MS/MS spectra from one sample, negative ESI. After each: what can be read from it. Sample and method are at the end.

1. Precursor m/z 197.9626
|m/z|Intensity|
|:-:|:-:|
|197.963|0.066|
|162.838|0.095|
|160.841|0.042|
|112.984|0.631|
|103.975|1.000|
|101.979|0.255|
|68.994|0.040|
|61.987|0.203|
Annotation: Reads as inorganic or metal-containing ion. Estimated probability 0.80. tR 1716 s. Collision energy 21.5.

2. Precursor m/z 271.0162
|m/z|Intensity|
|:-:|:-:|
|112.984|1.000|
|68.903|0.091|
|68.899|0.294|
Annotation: Reads as inorganic or metal-containing ion. This scan alone may not settle the call. Estimated probability 0.78. tR 1716 s. Collision energy 21.5.

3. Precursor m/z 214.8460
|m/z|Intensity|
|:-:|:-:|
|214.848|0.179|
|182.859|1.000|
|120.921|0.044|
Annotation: Reads as inorganic or metal-containing ion. This scan alone may not settle the call. Estimated probability 0.78. The spectrum may be mixed. tR 1716 s. Collision energy 21.5.

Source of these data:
Species: Solanum lycopersicum
Mass spectrometer: Thermo Q Exactive Plus Orbitrap
Sample metadata: method: C30 reversed phase, negative mode; strain: Moneymaker; material: roots; extract: isopropanol/chloroform/methanol lipid extraction; treatment: control (no waterlogging); chromatography: Reversed phase; Thermo Accucore C30 (150 x 2.1mm,2.6um)
Dataset: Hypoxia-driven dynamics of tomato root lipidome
